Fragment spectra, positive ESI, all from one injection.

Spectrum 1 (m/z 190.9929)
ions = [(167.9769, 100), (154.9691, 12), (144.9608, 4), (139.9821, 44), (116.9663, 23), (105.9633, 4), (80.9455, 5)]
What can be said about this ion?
Reads as inorganic or metal-containing ion. It comes off at 3.6 min.

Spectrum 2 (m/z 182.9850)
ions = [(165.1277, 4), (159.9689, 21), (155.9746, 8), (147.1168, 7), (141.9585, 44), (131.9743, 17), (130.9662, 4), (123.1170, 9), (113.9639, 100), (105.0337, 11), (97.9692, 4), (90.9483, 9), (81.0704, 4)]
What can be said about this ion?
Reads as inorganic or metal-containing ion. It comes off at 3.6 min.

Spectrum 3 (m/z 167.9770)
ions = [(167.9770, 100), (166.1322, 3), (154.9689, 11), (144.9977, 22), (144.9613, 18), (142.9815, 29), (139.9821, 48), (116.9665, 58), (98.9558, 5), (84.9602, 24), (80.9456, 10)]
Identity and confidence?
Reads as inorganic or metal-containing ion. It comes off at 3.6 min.

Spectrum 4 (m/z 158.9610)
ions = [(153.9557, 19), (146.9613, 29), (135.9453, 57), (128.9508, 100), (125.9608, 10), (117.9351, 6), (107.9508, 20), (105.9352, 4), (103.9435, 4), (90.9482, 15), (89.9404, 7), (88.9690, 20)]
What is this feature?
Reads as inorganic or metal-containing ion. It comes off at 3.6 min.

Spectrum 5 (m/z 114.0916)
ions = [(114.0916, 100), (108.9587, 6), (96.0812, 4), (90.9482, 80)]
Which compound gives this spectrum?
Ion formula C6H12NO+; adduct and structure open. It comes off at 3.6 min.

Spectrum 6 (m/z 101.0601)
ions = [(101.0602, 42, "C5H9O2+ (precursor)"), (98.0079, 9), (90.0012, 10), (89.0024, 30), (83.0497, 100, "C5H7O+ (loss of H2O)")]
Identity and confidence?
C5H9O2+; most likely C5H8O2 as [M+H]+. No structure assigned. It comes off at 3.6 min.
Possible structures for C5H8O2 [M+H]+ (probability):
  Glutaraldehyde, O=CCCCC=O 14%
  3,3-Dimethylacrylic acid, CC(C)=CC(=O)O 3%
  none of these 83%

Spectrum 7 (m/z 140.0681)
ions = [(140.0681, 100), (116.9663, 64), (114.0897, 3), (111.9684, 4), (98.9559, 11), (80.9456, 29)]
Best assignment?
Reads as inorganic or metal-containing ion. It comes off at 3.6 min.

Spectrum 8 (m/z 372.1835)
ions = [(191.1431, 8, "C13H19O+"), (183.1205, 8, "C11H19S+"), (173.1322, 6, "C13H17+"), (164.0376, 19, "C5H10NO3S+"), (162.0218, 87, "C5H8NO3S+"), (149.1326, 16, "C11H17+"), (146.0271, 7, "C5H8NO2S+"), (130.0499, 100, "C5H8NO3+"), (122.0272, 58, "C3H8NO2S+"), (120.0447, 15, "C7H6NO+"), (93.0704, 7, "C7H9+"), (84.0450, 20, "C4H6NO+")]
What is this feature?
C18H30NO5S+; most likely C18H29NO5S as [M+H]+. No structure assigned. It comes off at 3.6 min.

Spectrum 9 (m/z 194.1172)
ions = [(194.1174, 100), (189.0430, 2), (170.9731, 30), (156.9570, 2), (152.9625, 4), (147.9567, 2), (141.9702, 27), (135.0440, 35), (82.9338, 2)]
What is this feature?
Best ion formula, uncertain: C11H16NO2+. A better scan would help confirm this. It comes off at 3.6 min.

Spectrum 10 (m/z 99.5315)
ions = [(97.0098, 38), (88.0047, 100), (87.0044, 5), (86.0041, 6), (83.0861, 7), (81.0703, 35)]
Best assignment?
Unassigned. It comes off at 3.6 min.

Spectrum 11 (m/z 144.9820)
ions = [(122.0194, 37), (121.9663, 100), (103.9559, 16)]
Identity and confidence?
Reads as inorganic or metal-containing ion. It comes off at 3.6 min.

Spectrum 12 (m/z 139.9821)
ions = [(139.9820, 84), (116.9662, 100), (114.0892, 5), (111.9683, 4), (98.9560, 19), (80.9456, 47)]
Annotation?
Reads as inorganic or metal-containing ion. It comes off at 3.7 min.

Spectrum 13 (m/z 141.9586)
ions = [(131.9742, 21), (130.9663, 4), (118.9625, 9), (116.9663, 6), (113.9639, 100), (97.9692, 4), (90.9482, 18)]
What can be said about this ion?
Reads as inorganic or metal-containing ion. It comes off at 3.7 min.

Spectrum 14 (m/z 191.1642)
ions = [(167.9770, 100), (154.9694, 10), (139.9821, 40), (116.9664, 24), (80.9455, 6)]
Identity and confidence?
Reads as inorganic or metal-containing ion. It comes off at 3.7 min.

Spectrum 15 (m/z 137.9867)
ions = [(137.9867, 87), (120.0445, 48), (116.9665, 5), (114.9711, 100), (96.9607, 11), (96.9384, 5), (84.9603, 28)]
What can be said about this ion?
Reads as inorganic or metal-containing ion. It comes off at 3.7 min.

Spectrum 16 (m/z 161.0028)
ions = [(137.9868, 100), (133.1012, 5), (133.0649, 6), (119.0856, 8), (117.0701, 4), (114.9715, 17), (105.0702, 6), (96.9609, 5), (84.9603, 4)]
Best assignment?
Reads as inorganic or metal-containing ion. It comes off at 3.7 min.

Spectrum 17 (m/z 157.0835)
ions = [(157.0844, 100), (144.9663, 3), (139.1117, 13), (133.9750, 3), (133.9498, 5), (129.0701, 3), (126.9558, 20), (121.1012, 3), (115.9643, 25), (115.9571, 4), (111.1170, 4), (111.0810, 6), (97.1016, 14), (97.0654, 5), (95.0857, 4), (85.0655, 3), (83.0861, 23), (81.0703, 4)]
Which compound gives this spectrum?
Fragments with one fitting formula: 85.0655 C5H9O+. It comes off at 3.7 min.

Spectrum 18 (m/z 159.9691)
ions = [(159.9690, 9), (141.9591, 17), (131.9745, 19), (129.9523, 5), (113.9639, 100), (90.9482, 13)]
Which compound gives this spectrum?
Reads as inorganic or metal-containing ion. It comes off at 3.7 min.

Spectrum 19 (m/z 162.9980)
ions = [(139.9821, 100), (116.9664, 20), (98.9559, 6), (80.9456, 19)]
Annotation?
Reads as inorganic or metal-containing ion. It comes off at 3.7 min.

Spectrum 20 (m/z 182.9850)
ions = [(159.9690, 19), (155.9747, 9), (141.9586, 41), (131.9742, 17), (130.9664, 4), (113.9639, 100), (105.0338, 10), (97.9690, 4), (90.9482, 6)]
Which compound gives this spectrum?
Reads as inorganic or metal-containing ion. It comes off at 3.7 min.

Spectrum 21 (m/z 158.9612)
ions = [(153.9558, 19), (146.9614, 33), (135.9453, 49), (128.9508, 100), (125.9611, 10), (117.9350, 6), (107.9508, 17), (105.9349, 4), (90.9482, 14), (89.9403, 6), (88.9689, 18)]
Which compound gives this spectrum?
Reads as inorganic or metal-containing ion. It comes off at 3.7 min.

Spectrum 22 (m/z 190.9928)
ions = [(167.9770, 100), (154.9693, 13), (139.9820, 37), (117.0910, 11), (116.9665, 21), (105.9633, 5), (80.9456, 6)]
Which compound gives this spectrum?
Reads as inorganic or metal-containing ion. It comes off at 3.7 min.

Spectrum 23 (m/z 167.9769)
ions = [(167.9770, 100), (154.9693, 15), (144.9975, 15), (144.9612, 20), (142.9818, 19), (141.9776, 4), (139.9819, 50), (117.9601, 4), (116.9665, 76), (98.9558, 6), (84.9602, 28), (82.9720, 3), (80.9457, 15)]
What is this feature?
Reads as inorganic or metal-containing ion. It comes off at 3.7 min.

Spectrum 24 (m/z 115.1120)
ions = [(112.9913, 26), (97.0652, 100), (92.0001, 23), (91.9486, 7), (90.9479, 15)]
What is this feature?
Best ion formula, uncertain: C7H15O+. A better scan would help confirm this. Much of the strong signal is not assigned to this ion. It comes off at 3.7 min.

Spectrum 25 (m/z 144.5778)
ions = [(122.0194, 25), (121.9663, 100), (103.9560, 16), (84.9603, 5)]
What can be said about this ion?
Reads as inorganic or metal-containing ion. It comes off at 3.7 min.

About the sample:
Organism: Streptomyces albus
Acquired on: Q Exactive
Study design: Streptomyces albus J1074 was grown on ISP2 agar for 6 days and extracted with butanol and methanol. An uninoculated ISP2 agar extract serves as the medium blank for metabolite profiling.
Preparation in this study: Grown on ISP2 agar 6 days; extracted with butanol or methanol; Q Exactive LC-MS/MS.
Sample metadata: strain: J1074; medium: ISP2 agar; time: 6 days
Title: Streptomyces albus J1074
Accession: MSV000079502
